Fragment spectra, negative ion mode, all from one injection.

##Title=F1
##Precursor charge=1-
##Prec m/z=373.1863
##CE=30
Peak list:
    mz 59.014 | height 999 | annotation C2H3O2-
    mz 113.060 | height 298 | annotation C6H9O2-
    mz 222.031 | height 249
    mz 141.017 | height 240
    mz 105.939 | height 229
    mz 56.080 | height 221
    mz 87.009 | height 221 | annotation C3H3O3-
    mz 73.030 | height 218 | annotation C3H5O2-
    mz 89.113 | height 214
    mz 136.902 | height 201
    mz 339.894 | height 188
-> Tentative composition C18H29O8-. Confidence 0.83. Retention time: 17.7 min.

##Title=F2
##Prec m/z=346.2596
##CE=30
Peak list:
    mz 59.014 | height 999 | annotation C2H3O2-
    mz 82.239 | height 168
    mz 226.502 | height 166
-> The ion is C18H36NO5-. A better scan would help confirm this. Confidence 0.95. Retention time: 17.7 min.

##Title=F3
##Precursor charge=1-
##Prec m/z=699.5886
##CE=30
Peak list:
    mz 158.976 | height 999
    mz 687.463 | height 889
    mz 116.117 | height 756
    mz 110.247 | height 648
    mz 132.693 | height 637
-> Likely inorganic or metal-containing ion. A better scan would help confirm this. Confidence 0.78. Retention time: 17.7 min.

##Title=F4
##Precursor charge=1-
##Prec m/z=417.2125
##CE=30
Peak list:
    mz 59.014 | height 999 | annotation C2H3O2-
    mz 87.009 | height 160 | annotation C3H3O3-
    mz 101.158 | height 103
    mz 85.072 | height 96
    mz 202.521 | height 87
-> The ion is C20H33O9-. Confidence 0.91. The spectrum may be mixed. Retention time: 17.7 min.

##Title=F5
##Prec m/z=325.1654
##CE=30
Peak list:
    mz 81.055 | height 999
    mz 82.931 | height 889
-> Tentative composition C17H25O6-. Another ion of the same compound would help confirm this. The spectrum may be mixed. Retention time: 17.7 min.

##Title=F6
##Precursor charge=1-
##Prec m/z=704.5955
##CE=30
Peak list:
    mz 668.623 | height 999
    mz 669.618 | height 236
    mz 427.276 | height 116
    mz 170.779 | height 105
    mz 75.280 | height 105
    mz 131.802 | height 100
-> Tentative composition C41H83ClNO5-. Retention time: 17.7 min.

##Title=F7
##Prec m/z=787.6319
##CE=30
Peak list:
    mz 281.248 | height 999 | annotation C18H33O2-
    mz 282.251 | height 617
    mz 361.132 | height 517
    mz 787.620 | height 375
    mz 325.311 | height 272 | annotation C21H41O2-
    mz 326.314 | height 236
    mz 140.012 | height 170 | annotation C2H7NO4P-
    mz 362.135 | height 92
    mz 295.264 | height 59 | annotation C19H35O2-
    mz 281.286 | height 59
    mz 296.266 | height 49
    mz 523.372 | height 39
    mz 518.786 | height 34
    mz 213.059 | height 31
-> A weak lead: PE-Cer 42:1;O3, C44H89N2O7P, [M-H]-. Confidence 0.57. The spectrum may be mixed. Retention time: 17.7 min.

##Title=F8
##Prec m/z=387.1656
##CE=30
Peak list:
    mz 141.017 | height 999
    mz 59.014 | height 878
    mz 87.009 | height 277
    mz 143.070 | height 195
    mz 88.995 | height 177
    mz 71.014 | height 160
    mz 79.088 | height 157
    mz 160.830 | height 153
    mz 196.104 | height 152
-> Tentative composition C18H27O9-. A better scan would help confirm this. The spectrum may be mixed. Retention time: 17.6 min.

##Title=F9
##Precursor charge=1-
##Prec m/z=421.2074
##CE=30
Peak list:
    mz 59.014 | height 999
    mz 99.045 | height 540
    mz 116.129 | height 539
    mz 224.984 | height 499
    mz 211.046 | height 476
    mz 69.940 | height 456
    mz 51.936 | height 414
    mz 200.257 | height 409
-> Tentative composition C19H33O10-. Another ion of the same compound would help confirm this. Much of the strong signal is not assigned to this ion. Retention time: 17.7 min.

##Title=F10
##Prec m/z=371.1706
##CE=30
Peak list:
    mz 59.014 | height 999 | annotation C2H3O2-
    mz 87.009 | height 298 | annotation C3H3O3-
    mz 70.766 | height 269
    mz 57.060 | height 235
-> The ion is C18H27O8-. Confidence 0.97. The spectrum may be mixed. Retention time: 17.7 min.

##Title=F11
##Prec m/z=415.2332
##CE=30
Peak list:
    mz 59.014 | height 999 | annotation C2H3O2-
    mz 87.009 | height 324 | annotation C3H3O3-
    mz 68.666 | height 212
    mz 262.847 | height 205
    mz 109.376 | height 199
-> The ion is C21H35O8-. Confidence 0.92. The spectrum may be mixed. Retention time: 17.6 min.

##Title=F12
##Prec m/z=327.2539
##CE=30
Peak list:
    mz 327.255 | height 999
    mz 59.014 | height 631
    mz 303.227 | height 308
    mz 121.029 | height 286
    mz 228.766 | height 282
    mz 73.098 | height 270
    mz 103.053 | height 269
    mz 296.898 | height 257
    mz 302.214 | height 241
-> Tentative composition C19H35O4-. The spectrum may be mixed. Retention time: 17.7 min.

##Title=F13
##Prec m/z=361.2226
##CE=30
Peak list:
    mz 59.014 | height 999 | annotation C2H3O2-
    mz 97.066 | height 291 | annotation C6H9O-
    mz 104.059 | height 195
    mz 296.904 | height 182
    mz 109.121 | height 178
    mz 137.128 | height 173
    mz 109.896 | height 164
    mz 83.981 | height 152
-> Tentative composition C18H33O7-. Confidence 0.77. The spectrum may be mixed. Retention time: 17.7 min.

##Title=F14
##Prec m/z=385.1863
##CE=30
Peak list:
    mz 59.014 | height 999 | annotation C2H3O2-
    mz 256.130 | height 337
    mz 266.269 | height 332
    mz 200.222 | height 295
-> Tentative composition C19H29O8-. Confidence 0.64. The spectrum may be mixed. Retention time: 17.7 min.

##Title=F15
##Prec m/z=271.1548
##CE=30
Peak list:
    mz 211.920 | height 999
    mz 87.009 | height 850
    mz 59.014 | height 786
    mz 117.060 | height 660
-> The ion is C14H23O5-. The spectrum may be mixed. Retention time: 17.7 min.

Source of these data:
Sample origin: Caenorhabditis elegans
MS platform: Thermo Orbitrap ID-X Tribrid
Sample metadata: time: day 1 adult; method: negative mode lipidomics, C18; genotype: osm-8(dr170) mutant; material: whole worms (day 1 adults); medium: NGM plates with OP50, 51 mM NaCl; sample source: C.Elegans tissue
Dataset: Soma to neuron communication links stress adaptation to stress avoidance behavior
